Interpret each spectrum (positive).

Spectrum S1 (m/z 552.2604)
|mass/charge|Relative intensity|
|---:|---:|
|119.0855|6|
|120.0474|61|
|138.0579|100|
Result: Ranked ion formulas (unconfirmed): C28H42NO8S+ 0.64. Assuming C28H42NO8S+: fragments: 138.0579 C4H12NO2S+, 120.0474 C4H10NOS+, 119.0855 C9H11+. RT = 10.7 min

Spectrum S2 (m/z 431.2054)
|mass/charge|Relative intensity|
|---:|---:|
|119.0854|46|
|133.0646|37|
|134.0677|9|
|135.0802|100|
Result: Ranked ion formulas (unconfirmed): C24H31O7+ 0.67. If right, neutral C24H30O7, [M+H]+. Assuming C24H31O7+: fragment formulas: 135.0802 C9H11O+, 133.0646 C9H9O+, 119.0854 C9H11+. RT = 10.2 min

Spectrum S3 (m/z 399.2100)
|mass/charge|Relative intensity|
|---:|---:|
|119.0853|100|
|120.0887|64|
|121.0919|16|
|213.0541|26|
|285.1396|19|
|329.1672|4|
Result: Ranked ion formulas (unconfirmed): C19H31N2O7+ 0.19. Low-mass fragments fit 119.0853 C9H11+. RT = 10.7 min

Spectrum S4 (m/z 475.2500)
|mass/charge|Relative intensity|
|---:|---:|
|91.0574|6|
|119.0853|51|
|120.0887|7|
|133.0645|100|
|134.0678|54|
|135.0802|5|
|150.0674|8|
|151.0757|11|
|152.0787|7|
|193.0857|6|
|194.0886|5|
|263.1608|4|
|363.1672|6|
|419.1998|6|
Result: Low-mass fragments fit 151.0757 C9H11O2+, 119.0853 C9H11+. RT = 11.4 min

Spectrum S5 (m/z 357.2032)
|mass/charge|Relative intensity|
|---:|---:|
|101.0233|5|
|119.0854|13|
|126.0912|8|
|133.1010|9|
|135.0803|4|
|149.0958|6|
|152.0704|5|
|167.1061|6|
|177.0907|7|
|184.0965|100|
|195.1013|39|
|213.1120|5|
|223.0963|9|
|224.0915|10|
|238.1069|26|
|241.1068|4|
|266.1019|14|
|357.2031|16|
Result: Low-mass fragments fit 152.0704 C8H10NO2+, 149.0958 C10H13O+, 133.1010 C10H13+, 126.0912 C7H12NO+, 119.0854 C9H11+. RT = 11.0 min

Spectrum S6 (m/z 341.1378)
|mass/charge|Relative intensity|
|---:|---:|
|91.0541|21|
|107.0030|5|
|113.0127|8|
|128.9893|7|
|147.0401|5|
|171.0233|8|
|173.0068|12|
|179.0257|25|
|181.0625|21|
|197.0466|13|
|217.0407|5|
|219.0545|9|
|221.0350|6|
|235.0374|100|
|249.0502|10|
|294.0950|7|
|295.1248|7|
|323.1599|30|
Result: Ion formula C20H21O5+; adduct and structure open. A better scan would help confirm this. Much of the strong signal is not assigned to this ion. RT = 10.3 min

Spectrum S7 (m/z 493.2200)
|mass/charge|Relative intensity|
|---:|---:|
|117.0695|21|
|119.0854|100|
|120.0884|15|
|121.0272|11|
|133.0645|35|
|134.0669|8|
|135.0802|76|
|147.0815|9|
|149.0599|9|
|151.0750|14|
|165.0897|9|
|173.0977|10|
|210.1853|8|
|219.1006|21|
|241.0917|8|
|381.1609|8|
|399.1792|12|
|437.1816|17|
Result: Low-mass fragments fit 135.0802 C9H11O+, 119.0854 C9H11+, 117.0695 C9H9+. RT = 9.7 min

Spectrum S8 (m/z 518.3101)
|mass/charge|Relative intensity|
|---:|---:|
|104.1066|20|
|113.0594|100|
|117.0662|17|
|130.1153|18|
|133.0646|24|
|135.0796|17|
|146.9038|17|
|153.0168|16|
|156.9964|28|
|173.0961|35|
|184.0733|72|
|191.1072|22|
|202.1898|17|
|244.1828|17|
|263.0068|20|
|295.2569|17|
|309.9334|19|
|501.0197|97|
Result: Low-mass fragments fit 117.0662 C4H9N2O2+, 113.0594 C6H9O2+, 104.1066 C5H14NO+. Commonly read as 104.1066 (choline), though other structures fit. RT = 10.2 min

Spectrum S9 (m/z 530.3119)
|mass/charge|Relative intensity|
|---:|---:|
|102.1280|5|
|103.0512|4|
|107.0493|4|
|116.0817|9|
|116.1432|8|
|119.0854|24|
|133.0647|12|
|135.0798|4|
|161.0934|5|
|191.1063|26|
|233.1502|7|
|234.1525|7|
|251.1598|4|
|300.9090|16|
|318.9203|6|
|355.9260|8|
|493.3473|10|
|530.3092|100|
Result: Low-mass fragments fit 119.0854 C9H11+, 116.1432 C7H18N+, 116.0817 C4H10N3O+, 107.0493 C7H7O+, 102.1280 C6H16N+. RT = 11.3 min

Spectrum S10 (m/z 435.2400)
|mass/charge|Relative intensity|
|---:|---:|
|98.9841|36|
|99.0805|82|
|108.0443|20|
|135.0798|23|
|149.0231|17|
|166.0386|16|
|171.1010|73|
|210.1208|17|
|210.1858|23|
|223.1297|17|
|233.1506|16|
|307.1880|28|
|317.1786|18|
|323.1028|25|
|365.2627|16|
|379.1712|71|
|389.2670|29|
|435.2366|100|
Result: Low-mass fragments fit 108.0443 C6H6NO+, 99.0805 C6H11O+. RT = 10.8 min

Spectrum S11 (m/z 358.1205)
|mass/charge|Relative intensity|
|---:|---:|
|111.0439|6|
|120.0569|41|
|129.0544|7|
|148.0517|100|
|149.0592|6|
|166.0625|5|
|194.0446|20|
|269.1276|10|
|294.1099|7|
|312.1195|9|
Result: Ranked ion formulas (unconfirmed): C12H21N3NaO8+ 0.14. Low-mass fragments fit 129.0544 C6H9O3+, 111.0439 C6H7O2+. RT = 9.6 min

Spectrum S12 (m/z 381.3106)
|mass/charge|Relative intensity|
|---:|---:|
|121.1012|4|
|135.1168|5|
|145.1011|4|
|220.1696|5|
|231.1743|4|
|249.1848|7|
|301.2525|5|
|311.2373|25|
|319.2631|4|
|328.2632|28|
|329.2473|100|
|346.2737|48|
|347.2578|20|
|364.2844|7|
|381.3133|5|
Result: Ranked ion formulas (unconfirmed): C22H41N2O3+ 0.51. If right, neutral C22H40N2O3, [M+H]+. Assuming C22H41N2O3+: fragment formulas: 364.2844 C22H38NO3+, 346.2737 C22H36NO2+, 328.2632 C22H34NO+, 319.2631 C21H35O2+, 301.2525 C21H33O+, 249.1848 C16H25O2+, 220.1696 C14H22NO+, 145.1011 C11H13+, 135.1168 C10H15+, 121.1012 C9H13+. Neutral losses: H2O + NH3 to 346.2737. RT = 9.6 min

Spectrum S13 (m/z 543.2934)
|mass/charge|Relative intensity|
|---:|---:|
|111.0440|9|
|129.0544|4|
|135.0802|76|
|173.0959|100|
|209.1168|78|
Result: Ion formula probably C31H43O8+. RT = 11.0 min.
Peak formulas, by exact mass: 111.0440 C6H7O2+; 129.0544 C6H9O3+; 135.0802 C9H11O+; 173.0959 C12H13O+; 209.1168 C12H17O3+

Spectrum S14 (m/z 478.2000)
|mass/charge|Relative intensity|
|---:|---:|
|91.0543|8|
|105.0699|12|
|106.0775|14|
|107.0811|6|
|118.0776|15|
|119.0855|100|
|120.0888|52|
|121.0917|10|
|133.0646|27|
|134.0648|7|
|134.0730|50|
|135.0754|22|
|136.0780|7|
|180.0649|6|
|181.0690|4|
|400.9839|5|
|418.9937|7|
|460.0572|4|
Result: Low-mass fragments fit 119.0855 C9H11+, 105.0699 C8H9+, 91.0543 C7H7+. RT = 10.3 min

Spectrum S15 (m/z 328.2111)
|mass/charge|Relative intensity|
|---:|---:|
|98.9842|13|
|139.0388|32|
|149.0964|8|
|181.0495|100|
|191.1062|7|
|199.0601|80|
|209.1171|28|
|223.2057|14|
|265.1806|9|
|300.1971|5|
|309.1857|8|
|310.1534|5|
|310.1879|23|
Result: Ion C17H30NO5+, likely [M+NH4]+ of C17H26O5; structure open. RT = 10.1 min.
Peak formulas, by exact mass: 139.0388 C7H7O3+; 149.0964 C10H13O+; 199.0601 C9H11O5+; 209.1171 C12H17O3+; 223.2057 C15H27O+; 265.1806 C16H25O3+ (CH5NO2 lost)

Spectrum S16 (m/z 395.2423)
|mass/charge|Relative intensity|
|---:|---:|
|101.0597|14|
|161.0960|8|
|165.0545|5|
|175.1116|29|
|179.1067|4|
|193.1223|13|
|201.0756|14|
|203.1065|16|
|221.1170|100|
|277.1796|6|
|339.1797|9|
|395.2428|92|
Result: Ion formula probably C22H35O6+. This ion alone may not settle the call. RT = 9.6 min.
Peak formulas, by exact mass: 101.0597 C5H9O2+; 161.0960 C11H13O+; 165.0545 C9H9O3+; 175.1116 C12H15O+; 179.1067 C11H15O2+; 193.1223 C12H17O2+; 201.0756 C9H13O5+; 203.1065 C13H15O2+; 221.1170 C13H17O3+; 277.1796 C17H25O3+; 339.1797 C18H27O6+ (C4H8 lost); 395.2428 precursor

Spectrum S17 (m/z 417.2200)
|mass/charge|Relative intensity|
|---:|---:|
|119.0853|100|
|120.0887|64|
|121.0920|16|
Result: Ranked ion formulas (unconfirmed): C23H33N2O3S+ 0.53. If right, neutral C23H32N2O3S, [M+H]+. Low-mass fragments fit 119.0853 C9H11+. RT = 9.9 min

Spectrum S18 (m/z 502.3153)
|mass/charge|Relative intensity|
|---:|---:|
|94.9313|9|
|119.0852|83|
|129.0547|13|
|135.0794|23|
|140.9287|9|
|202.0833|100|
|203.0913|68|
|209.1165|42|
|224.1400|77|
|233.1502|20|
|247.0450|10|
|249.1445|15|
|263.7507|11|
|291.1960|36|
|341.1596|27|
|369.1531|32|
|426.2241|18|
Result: Ion formula probably C29H44NO6+. RT = 9.9 min.
Peak formulas, by exact mass: 119.0852 C9H11+; 129.0547 C6H9O3+; 135.0794 C9H11O+; 203.0913 C9H15O5+; 209.1165 C12H17O3+; 224.1400 C13H20O3+•; 291.1960 C18H27O3+

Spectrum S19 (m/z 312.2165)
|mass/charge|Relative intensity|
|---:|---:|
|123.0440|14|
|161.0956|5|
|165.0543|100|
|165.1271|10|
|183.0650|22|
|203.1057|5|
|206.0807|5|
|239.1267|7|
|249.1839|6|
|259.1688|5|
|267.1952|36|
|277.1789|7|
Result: Ion C17H30NO4+, likely [M+NH4]+ of C17H26O4; structure open. RT = 10.3 min.
Peak formulas, by exact mass: 123.0440 C7H7O2+; 161.0956 C11H13O+; 165.0543 C9H9O3+; 165.1271 C11H17O+; 183.0650 C9H11O4+; 239.1267 C13H19O4+ (C4H11N lost); 249.1839 C16H25O2+ (CH5NO2 lost); 259.1688 C17H23O2+ (2 H2O + NH3 lost); 267.1952 C16H27O3+ (CH3NO lost); 277.1789 C17H25O3+ (H2O + NH3 lost)

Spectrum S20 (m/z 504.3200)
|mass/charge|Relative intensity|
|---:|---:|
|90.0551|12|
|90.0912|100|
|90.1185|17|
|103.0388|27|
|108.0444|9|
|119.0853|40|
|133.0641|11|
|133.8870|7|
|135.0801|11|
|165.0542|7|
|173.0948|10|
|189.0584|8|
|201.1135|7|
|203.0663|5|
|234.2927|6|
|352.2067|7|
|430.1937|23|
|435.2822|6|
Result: Low-mass fragments fit 135.0801 C9H11O+, 119.0853 C9H11+, 108.0444 C6H6NO+, 103.0388 C4H7O3+, 90.0912 C4H12NO+, 90.0551 C3H8NO2+. RT = 10.6 min

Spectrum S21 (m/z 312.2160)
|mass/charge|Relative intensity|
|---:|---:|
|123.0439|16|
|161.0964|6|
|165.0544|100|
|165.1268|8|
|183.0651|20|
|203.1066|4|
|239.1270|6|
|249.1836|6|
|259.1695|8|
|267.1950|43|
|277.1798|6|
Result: Ion C17H30NO4+, likely [M+NH4]+ of C17H26O4; structure open. RT = 11.3 min.
Peak formulas, by exact mass: 123.0439 C7H7O2+; 161.0964 C11H13O+; 165.0544 C9H9O3+; 165.1268 C11H17O+; 183.0651 C9H11O4+; 239.1270 C13H19O4+ (C4H11N lost); 249.1836 C16H25O2+ (CH5NO2 lost); 259.1695 C17H23O2+ (2 H2O + NH3 lost); 267.1950 C16H27O3+ (CH3NO lost); 277.1798 C17H25O3+ (H2O + NH3 lost)

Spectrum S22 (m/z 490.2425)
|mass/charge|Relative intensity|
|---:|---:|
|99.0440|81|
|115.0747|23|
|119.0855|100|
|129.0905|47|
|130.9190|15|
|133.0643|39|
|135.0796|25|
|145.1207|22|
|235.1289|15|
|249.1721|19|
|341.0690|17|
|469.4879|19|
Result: Low-mass fragments fit 119.0855 C9H11+, 99.0440 C5H7O2+. RT = 10.5 min

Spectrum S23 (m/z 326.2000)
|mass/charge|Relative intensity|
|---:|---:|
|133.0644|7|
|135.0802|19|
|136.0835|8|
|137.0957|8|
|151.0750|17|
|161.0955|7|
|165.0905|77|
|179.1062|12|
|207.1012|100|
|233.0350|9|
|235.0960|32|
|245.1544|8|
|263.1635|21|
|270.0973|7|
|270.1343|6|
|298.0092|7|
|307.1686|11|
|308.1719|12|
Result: Low-mass fragments fit 135.0802 C9H11O+. RT = 10.4 min

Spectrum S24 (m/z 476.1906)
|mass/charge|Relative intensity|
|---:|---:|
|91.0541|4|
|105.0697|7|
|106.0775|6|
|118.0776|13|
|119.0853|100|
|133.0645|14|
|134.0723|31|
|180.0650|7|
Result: Ion formula probably C24H30NO9+. A better scan would help confirm this. RT = 10.3 min.
Peak formulas, by exact mass: 91.0541 C7H7+; 105.0697 C8H9+; 118.0776 C9H10+•; 119.0853 C9H11+; 133.0645 C9H9O+; 134.0723 C9H10O+•; 180.0650 C9H10NO3+

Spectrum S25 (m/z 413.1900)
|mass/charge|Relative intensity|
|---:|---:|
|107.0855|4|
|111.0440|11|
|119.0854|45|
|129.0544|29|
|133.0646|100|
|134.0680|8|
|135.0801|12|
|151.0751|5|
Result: Ranked ion formulas (unconfirmed): C19H29N2O8+ 0.31. Low-mass fragments fit 135.0801 C9H11O+, 129.0544 C6H9O3+, 119.0854 C9H11+, 111.0440 C6H7O2+. RT = 11.2 min

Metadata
Source: Homo sapiens
Instrument: LTQ Orbitrap Velos
Preparation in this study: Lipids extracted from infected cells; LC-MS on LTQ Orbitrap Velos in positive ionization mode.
Time: 60 h post-infection
Strain: 2B4
Treatment: icSARS-CoV infection
Material: cells
Dose: MOI 5
Method: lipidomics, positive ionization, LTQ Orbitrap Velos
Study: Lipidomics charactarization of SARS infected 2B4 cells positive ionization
